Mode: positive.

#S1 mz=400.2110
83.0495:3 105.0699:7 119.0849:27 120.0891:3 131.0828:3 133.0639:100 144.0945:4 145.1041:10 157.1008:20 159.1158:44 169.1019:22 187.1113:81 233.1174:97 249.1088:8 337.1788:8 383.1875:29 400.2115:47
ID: Likely formula C23H26O5 ([M+NH4]+, ion C23H30NO5+). RT = 67 s.
Fragment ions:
  105.0699 C8H9+
  119.0849 C9H11+
  157.1008 C12H13+
  169.1019 C13H13+
  187.1113 C13H15O+
  233.1174 C14H17O3+ (C9H13NO2 lost)
  337.1788 C22H25O3+ (CH5NO2 lost)
  383.1875 C23H27O5+ (NH3 lost)
  400.2115 C23H30NO5+ precursor

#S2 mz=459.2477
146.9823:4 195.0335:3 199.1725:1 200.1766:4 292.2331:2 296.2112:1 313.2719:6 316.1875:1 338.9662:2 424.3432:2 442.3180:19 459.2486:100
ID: Tentative composition C21H41NaO7P+. Another ion of the same compound would help confirm this. RT = 100 s

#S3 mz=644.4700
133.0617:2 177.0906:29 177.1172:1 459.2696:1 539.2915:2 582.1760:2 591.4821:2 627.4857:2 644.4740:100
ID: Tentative composition C35H66NO9+. RT = 206 s.
Fragment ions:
  177.0906 C11H13O2+
  644.4740 C35H66NO9+ precursor

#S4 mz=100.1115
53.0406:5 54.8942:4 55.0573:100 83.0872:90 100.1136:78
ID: Tentative composition C6H14N+. This spectrum alone may not be enough to confirm it. RT = 221 s

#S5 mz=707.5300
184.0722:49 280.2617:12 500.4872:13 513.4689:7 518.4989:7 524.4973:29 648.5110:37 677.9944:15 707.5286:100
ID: A weak lead: PC 29:1, C37H72NO8P, [M+NH4]+. RT = 322 s.
Fragment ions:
  184.0722 C9H12O4+•
  500.4872 C34H62NO+
  513.4689 C35H61O2+ (C2H15N2O6P lost)
  707.5286 C37H76N2O8P+ precursor

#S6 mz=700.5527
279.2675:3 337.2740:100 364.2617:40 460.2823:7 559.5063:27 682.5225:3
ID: Ranked ion formulas (unconfirmed): C43H74NO6+ 0.10. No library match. RT = 411 s

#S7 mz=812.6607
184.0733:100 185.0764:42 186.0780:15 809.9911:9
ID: Tentative composition C46H91N3O6P+. Another ion of the same compound would help confirm this. RT = 422 s

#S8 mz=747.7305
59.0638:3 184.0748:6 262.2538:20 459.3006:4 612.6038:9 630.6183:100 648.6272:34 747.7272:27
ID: Ranked ion formulas (unconfirmed): C48H95N2O3+ 0.76. The first would be C48H94N2O3 as [M+H]+. If C48H95N2O3+: fragments: 648.6272 C42H82NO3+, 630.6183 C42H80NO2+, 262.2538 C18H32N+. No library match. RT = 521 s

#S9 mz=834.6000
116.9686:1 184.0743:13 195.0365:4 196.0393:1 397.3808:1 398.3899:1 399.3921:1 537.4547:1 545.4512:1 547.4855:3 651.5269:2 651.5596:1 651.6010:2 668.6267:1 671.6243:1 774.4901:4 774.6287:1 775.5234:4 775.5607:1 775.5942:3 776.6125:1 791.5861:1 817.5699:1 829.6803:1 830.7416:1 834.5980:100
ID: Probably PC 40:6, C48H84NO8P, as [M+H]+. RT = 533 s.
Fragment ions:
  184.0743 C5H15NO4P+
  537.4547 C33H61O5+
  775.5607 C46H80O7P+ (C2H5NO lost)
  834.5980 C48H85NO8P+ precursor

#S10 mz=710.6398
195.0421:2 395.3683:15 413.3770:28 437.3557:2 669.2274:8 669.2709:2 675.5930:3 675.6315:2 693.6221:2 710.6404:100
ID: Ranked ion formulas (unconfirmed): C47H84NO3+ 0.62. If C47H84NO3+: main product ions: 693.6221 C47H81O3+, 413.3770 C29H49O+, 395.3683 C29H47+. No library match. RT = 580 s

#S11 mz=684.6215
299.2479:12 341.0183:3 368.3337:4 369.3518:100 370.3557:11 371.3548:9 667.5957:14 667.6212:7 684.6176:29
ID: Probably CE 18:1;O, C45H78O3, as [M+NH4]+. RT = 595 s.
Fragment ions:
  369.3518 C27H45+
  371.3548 C23H47O3+

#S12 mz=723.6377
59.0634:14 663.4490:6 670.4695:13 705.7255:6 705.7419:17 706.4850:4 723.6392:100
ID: Tentative composition C47H83N2O3+. Another ion of the same compound would help confirm this. RT = 595 s

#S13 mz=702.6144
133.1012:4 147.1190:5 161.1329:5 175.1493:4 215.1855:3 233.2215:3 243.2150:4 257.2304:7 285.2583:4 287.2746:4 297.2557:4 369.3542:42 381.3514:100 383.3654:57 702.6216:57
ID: [M+NH4]+ of C48H76O2; a weak lead is SE 28:1/20:5, CCC=CCC=CCC=CCC=CCC=CCCCC(=O)OC1CCC2(C)C(=CCC3C2CCC2(C)C(C(C)CCC(C)C(C)C)CCC32)C1 or something close to it. Class: Steroids and steroid derivatives. RT = 633 s.
Candidates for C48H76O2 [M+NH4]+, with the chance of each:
  SE 28:1/20:5, CCC=CCC=CCC=CCC=CCC=CCCCC(=O)OC1CCC2(C)C(=CCC3C2CCC2(C)C(C(C)CCC(C)C(C)C)CCC32)C1 (0.53)
  something else (0.47)
Fragment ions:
  133.1012 C10H13+
  161.1329 C12H17+
  287.2746 C21H35+
  369.3542 C27H45+
  381.3514 C28H45+
  702.6216 C48H80NO2+ precursor

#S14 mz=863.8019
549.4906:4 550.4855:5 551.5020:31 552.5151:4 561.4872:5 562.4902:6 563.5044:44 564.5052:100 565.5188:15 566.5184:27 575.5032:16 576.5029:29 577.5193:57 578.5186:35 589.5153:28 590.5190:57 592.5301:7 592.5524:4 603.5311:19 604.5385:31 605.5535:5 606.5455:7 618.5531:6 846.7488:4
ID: Tentative composition C55H107O6+. RT = 636 s

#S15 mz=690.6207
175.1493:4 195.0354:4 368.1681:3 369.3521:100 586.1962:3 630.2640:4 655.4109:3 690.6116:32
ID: A weak lead: CE 20:4, C47H76O2, [M+NH4]+. This scan alone may not settle the call. RT = 824 s.
Fragment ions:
  369.3521 C27H45+

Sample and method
Organism or sample type: Homo sapiens
Material: serum
Method: positive mode
Treatment: aromatase inhibitor therapy
Time: 3 months
Clinical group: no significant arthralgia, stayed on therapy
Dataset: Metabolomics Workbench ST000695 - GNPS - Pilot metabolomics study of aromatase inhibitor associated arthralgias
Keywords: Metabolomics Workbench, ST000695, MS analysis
